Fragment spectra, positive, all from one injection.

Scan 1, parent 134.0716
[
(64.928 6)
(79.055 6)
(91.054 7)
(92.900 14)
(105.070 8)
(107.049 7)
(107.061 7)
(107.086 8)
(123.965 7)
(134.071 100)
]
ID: Ion formula probably C7H8N3+. The call may need more than this one scan. Observed at 384 s.

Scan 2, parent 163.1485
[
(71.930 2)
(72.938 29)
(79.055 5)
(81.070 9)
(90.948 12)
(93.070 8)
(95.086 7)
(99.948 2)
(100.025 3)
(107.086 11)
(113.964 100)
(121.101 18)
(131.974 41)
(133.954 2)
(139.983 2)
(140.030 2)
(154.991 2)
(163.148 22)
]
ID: The ion is C12H19+. A better scan would help confirm this. Much of the strong signal is not assigned to this ion. Observed at 349 s.

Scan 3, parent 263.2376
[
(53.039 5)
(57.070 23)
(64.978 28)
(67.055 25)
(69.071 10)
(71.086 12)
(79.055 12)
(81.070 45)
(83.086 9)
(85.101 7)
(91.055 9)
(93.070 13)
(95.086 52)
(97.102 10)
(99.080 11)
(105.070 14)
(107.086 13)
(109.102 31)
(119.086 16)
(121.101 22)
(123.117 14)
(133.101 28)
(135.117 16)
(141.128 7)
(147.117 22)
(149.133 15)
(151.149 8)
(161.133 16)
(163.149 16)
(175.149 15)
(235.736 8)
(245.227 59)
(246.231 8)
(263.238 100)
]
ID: The ion is C18H31O+. Class: Fatty Acyls. Confidence 1.00. Observed at 360 s.
Assigned peaks: 263.238 precursor | 245.227 C18H29+ | 175.149 C13H19+ | 163.149 C12H19+ | 161.133 C12H17+ | 151.149 C11H19+ | 149.133 C11H17+ | 147.117 C11H15+ | 141.128 C9H17O+ | 135.117 C10H15+ | 133.101 C10H13+ | 123.117 C9H15+ | 121.101 C9H13+ | 119.086 C9H11+ | 109.102 C8H13+ | 107.086 C8H11+ | 105.070 C8H9+ | 99.080 C6H11O+ | 97.102 C7H13+ | 95.086 C7H11+ | 93.070 C7H9+ | 91.055 C7H7+ | 85.101 C6H13+ | 83.086 C6H11+ | 81.070 C6H9+ | 79.055 C6H7+ | 71.086 C5H11+ | 69.071 C5H9+ | 67.055 C5H7+ | 57.070 C4H9+ | 53.039 C4H5+

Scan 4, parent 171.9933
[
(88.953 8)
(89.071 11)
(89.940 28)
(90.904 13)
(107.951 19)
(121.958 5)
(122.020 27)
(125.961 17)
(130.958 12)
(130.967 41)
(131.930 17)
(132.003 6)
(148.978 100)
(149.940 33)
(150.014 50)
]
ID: Likely inorganic or metal-containing ion. Confidence 0.80. Observed at 388 s.

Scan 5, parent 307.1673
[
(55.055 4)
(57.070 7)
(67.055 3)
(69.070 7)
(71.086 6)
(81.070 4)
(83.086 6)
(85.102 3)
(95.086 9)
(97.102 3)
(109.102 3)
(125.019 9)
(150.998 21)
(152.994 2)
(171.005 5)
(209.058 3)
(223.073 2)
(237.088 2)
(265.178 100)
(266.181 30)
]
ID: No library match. Formula: undetermined. Fragments with one fitting formula: 95.086 C7H11+, 83.086 C6H11+, 71.086 C5H11+, 69.070 C5H9+, 57.070 C4H9+. Observed at 377 s.

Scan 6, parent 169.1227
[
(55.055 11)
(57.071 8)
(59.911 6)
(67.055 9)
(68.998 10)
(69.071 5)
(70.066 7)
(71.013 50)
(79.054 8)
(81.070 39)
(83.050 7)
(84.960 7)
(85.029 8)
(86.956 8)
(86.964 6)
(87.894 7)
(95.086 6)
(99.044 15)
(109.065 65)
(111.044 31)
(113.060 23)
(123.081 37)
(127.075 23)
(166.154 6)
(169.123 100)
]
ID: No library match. Formula: undetermined. Precursor loses C3H6 to 127.075, C2H6O to 123.081, C4H8 to 113.060. Fragments with one fitting formula: 127.075 C7H11O2+, 123.081 C8H11O+, 113.060 C6H9O2+, 111.044 C6H7O2+, 109.065 C7H9O+, 99.044 C5H7O2+, 95.086 C7H11+, 85.029 C4H5O2+, 83.050 C5H7O+, 81.070 C6H9+, 79.054 C6H7+, 71.013 C3H3O2+. Observed at 410 s.

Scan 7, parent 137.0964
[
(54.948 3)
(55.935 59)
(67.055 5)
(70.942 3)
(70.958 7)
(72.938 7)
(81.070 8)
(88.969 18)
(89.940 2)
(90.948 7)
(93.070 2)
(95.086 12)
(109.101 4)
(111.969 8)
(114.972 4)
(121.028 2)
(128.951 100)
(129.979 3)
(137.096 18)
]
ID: Ion formula probably C9H13O+. Much of the strong signal is not assigned to this ion. Observed at 410 s.

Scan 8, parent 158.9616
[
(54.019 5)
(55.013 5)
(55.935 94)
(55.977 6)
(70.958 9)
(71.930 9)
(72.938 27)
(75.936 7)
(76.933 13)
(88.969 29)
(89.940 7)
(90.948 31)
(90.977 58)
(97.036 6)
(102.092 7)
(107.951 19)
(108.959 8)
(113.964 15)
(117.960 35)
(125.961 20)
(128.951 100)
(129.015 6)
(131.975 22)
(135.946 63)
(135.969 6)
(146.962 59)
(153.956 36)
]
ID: Likely inorganic or metal-containing ion. Confidence 0.80. Observed at 361 s.

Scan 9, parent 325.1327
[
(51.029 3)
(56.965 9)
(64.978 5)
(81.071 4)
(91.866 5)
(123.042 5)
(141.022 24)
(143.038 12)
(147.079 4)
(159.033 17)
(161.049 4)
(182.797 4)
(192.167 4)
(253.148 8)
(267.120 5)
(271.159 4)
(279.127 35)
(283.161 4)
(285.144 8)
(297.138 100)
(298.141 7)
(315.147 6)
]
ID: Reads as calcium adduct ion (CaC15H25O5+). Confidence 0.80. Observed at 353 s.

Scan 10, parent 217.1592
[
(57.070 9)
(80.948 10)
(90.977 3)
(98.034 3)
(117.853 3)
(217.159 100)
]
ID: The ion is C15H21O+. A better scan would help confirm this. Observed at 365 s.

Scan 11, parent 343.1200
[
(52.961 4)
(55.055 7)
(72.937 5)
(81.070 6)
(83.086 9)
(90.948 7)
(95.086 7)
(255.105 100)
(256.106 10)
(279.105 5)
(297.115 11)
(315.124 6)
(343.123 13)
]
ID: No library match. Ranked ion formulas (unconfirmed): C20H15N4O2+ 0.80. If right, neutral C20H14N4O2, [M+H]+. Under C20H15N4O2+: fragment formulas: 315.124 C19H15N4O+, 297.115 C19H13N4+, 55.055 C4H7+. Precursor loses CH2O2 to 297.115. Observed at 377 s.

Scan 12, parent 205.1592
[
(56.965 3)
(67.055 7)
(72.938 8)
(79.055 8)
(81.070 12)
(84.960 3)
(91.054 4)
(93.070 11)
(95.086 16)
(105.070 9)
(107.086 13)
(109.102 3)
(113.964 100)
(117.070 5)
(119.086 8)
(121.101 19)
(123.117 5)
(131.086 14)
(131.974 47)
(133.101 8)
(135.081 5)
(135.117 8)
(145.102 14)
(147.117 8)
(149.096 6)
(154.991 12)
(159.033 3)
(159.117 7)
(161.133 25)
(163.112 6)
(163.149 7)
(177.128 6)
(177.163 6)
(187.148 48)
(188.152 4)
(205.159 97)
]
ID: The ion is C14H21O+. Confidence 1.00. Observed at 354 s.
Assigned peaks: 205.159 precursor | 187.148 C14H19+ | 177.163 C13H21+ | 177.128 C12H17O+ | 163.149 C12H19+ | 163.112 C11H15O+ | 161.133 C12H17+ | 159.117 C12H15+ | 149.096 C10H13O+ | 147.117 C11H15+ | 145.102 C11H13+ | 135.117 C10H15+ | 135.081 C9H11O+ | 133.101 C10H13+ | 131.086 C10H11+ | 123.117 C9H15+ | 121.101 C9H13+ | 119.086 C9H11+ | 117.070 C9H9+ | 107.086 C8H11+ | 105.070 C8H9+ | 95.086 C7H11+ | 93.070 C7H9+ | 91.054 C7H7+ | 81.070 C6H9+ | 79.055 C6H7+ | 67.055 C5H7+

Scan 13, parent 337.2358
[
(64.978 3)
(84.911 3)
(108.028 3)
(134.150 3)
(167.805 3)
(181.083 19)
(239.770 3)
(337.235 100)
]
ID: Ion formula probably C18H34NaO4+. Confidence 0.62. Observed at 363 s.
Assigned peaks: 337.235 precursor | 181.083 C8H14NaO3+
Possible structures for C18H34O4 [M+Na]+ (probability): 0.15 Dibutyl sebacate, CCCCOC(=O)CCCCCCCCC(=O)OCCCC | 0.85 none of these

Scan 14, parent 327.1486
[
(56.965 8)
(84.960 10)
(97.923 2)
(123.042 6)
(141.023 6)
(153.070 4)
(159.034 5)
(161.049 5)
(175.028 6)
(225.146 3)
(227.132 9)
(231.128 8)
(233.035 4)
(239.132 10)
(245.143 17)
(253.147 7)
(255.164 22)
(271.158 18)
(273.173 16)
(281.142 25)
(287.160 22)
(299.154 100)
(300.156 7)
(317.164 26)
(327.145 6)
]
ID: Reads as calcium adduct ion (CaC15H27O5+). Confidence 0.54. Observed at 376 s.

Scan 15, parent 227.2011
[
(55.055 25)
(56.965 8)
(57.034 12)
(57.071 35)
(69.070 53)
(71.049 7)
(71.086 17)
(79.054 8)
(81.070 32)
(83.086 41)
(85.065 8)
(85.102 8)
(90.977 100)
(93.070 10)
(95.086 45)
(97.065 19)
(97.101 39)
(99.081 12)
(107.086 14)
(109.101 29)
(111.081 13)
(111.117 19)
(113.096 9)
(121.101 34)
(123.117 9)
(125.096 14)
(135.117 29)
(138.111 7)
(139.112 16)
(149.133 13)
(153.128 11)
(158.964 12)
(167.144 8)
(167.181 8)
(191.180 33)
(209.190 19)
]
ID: Ion C14H27O2+, likely [M+H]+ of C14H26O2; structure open. Class: Fatty Acyls. Confidence 0.93. Observed at 351 s.
Assigned peaks: 209.190 C14H25O+ | 191.180 C14H23+ | 167.144 C11H19O+ | 153.128 C10H17O+ | 149.133 C11H17+ | 139.112 C9H15O+ | 125.096 C8H13O+ | 123.117 C9H15+ | 121.101 C9H13+ | 113.096 C7H13O+ | 111.117 C8H15+ | 111.081 C7H11O+ | 109.101 C8H13+ | 107.086 C8H11+ | 99.081 C6H11O+ | 97.101 C7H13+ | 97.065 C6H9O+ | 95.086 C7H11+ | 93.070 C7H9+ | 85.102 C6H13+ | 85.065 C5H9O+ | 83.086 C6H11+ | 81.070 C6H9+ | 79.054 C6H7+ | 71.086 C5H11+ | 71.049 C4H7O+ | 69.070 C5H9+ | 57.071 C4H9+ | 57.034 C3H5O+ | 55.055 C4H7+

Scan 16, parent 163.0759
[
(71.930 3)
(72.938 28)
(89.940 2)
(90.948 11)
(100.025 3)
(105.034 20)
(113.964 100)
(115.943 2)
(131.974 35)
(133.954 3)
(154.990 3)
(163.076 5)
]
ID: The ion is C10H11O2+. Much of the strong signal is not assigned to this ion. Observed at 396 s.

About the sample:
Organism: Pseudomonas psychrophila
MS platform: Q Exactive
Preparation in this study: Bacterial SPE extracts; C18 reversed-phase UHPLC, Thermo Q Exactive, positive polarity LC-MS/MS.
Study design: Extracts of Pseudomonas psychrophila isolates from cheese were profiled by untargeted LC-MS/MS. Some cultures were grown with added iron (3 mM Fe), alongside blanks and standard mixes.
Method: C18 RP, positive, Q Exactive
Data set: Pseudomonas psychrophila strain JB418 W and M
Keywords: bacteria, cheese culture
